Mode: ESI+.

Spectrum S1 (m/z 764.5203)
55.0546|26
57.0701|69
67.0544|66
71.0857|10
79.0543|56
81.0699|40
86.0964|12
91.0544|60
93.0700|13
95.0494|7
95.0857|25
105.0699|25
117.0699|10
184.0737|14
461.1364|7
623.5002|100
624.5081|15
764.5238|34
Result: The ion is C43H75NO8P+. Estimated probability 1.00. RT 895 s.
Annotated peaks: 764.5238 C43H75NO8P+ (precursor); 184.0737 C5H15NO4P+; 117.0699 C9H9+; 105.0699 C8H9+; 95.0857 C7H11+; 95.0494 C6H7O+; 93.0700 C7H9+; 91.0544 C7H7+; 86.0964 C5H12N+; 81.0699 C6H9+; 79.0543 C6H7+; 71.0857 C5H11+; 67.0544 C5H7+; 57.0701 C4H9+; 55.0546 C4H7+

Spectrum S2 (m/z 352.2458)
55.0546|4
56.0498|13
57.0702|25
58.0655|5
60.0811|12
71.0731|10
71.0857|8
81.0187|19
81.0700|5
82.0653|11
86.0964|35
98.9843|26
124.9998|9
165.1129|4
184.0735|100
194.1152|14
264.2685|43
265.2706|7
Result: Fragments with one fitting formula: 86.0964 C5H12N+, 82.0653 C5H8N+, 71.0857 C5H11+, 60.0811 C3H10N+, 57.0702 C4H9+, 56.0498 C3H6N+. RT 849 s.

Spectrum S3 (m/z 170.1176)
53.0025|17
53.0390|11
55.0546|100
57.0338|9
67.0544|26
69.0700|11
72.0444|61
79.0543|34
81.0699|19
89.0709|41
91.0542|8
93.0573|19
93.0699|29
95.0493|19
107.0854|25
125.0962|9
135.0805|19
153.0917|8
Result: Ion C9H16NO2+, likely [M+H]+ of C9H15NO2; structure open. Estimated probability 0.76. RT 848 s.
Annotated peaks: 153.0917 C9H13O2+ (NH3 lost); 135.0805 C9H11O+ (H2O + NH3 lost); 125.0962 C8H13O+ (CH3NO lost); 107.0854 C8H11+ (CH5NO2 lost); 95.0493 C6H7O+ (C3H9NO lost); 93.0699 C7H9+ (C2H7NO2 lost); 93.0573 C6H7N+•; 91.0542 C7H7+ (C2H9NO2 lost); 81.0699 C6H9+ (C3H7NO2 lost); 79.0543 C6H7+ (C3H9NO2 lost); 72.0444 C3H6NO+ (C6H10O lost); 69.0700 C5H9+ (C4H7NO2 lost); 67.0544 C5H7+ (C4H9NO2 lost); 57.0338 C3H5O+ (C6H11NO lost); 55.0546 C4H7+ (C5H9NO2 lost); 53.0390 C4H5+ (C5H11NO2 lost); 53.0025 C3HO+ (C6H15NO lost)

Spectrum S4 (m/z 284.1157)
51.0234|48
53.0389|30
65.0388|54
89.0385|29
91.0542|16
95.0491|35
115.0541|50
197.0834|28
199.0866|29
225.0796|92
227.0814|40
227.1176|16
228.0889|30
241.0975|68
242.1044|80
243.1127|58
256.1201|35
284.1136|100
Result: Precursor loses CO to 256.1201, C2H2O to 242.1044. Formula candidates: C13H19ClN3O2+, score 0.68; C12H19N3O3P+, score 0.10. Top candidate: [M+H]+ of C13H18ClN3O2. Under C13H19ClN3O2+: fragments: 256.1201 C12H19ClN3O+, 242.1044 C11H17ClN3O+, 228.0889 C10H15ClN3O+, 225.0796 C11H14ClN2O+, 197.0834 C10H14ClN2+, 115.0541 C9H7+, 95.0491 C6H7O+, 91.0542 C7H7+, 89.0385 C7H5+, 65.0388 C5H5+, 53.0389 C4H5+, 51.0234 C4H3+. RT 918 s.

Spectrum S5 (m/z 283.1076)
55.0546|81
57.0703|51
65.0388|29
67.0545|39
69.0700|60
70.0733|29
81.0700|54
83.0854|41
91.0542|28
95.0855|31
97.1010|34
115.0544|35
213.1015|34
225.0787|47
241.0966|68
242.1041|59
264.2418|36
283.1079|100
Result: Best ion formula, uncertain: C16H15N2O3+. This spectrum alone may not be enough to confirm it. Estimated probability 0.71. RT 918 s.
Annotated peaks: 283.1079 C16H15N2O3+ (precursor); 242.1041 C14H14N2O2+•; 241.0966 C14H13N2O2+ (C2H2O lost); 225.0787 C14H11NO2+•; 213.1015 C13H13N2O+ (C3H2O2 lost); 115.0544 C9H7+ (C7H8N2O3 lost); 91.0542 C7H7+ (C9H8N2O3 lost); 81.0700 C6H9+; 69.0700 C5H9+; 67.0545 C5H7+; 65.0388 C5H5+; 57.0703 C4H9+; 55.0546 C4H7+

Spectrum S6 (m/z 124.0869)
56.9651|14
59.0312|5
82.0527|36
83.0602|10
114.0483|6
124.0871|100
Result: Ion C6H10N3+, likely [M+H]+ of C6H9N3; structure open. Estimated probability 0.89. RT 910 s.
Annotated peaks: 124.0871 C6H10N3+ (precursor); 83.0602 C4H7N2+ (C2H3N lost)
Structure candidates, most likely first: 27% 3,3'-Iminobispropanenitrile, N#CCCNCCC#N as [M+H]+; 5% 1-(aziridin-2-yl)-3-methylimidazol-3-ium, C[n+]1ccn(C2CN2)c1 as [M]+; 4% 1-methyl-4-prop-2-enyl-1,2,4-triazol-4-ium, C=CC[n+]1cnn(C)c1 as [M]+; 64% none of these

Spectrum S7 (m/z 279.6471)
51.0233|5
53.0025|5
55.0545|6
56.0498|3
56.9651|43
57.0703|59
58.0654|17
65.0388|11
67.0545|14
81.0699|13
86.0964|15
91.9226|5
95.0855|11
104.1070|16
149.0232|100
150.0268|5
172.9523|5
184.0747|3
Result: Fragments with one fitting formula: 67.0545 C5H7+, 65.0388 C5H5+, 58.0654 C3H8N+, 57.0703 C4H9+, 55.0545 C4H7+. RT 790 s.

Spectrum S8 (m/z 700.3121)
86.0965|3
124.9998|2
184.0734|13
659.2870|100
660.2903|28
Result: Formula candidates: C40H46NO10+, score 0.30. RT 893 s.

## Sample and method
Organism or sample type: Homo sapiens
Instrument: Q Exactive
Clinical group: first episode psychosis
Material: plasma
Study: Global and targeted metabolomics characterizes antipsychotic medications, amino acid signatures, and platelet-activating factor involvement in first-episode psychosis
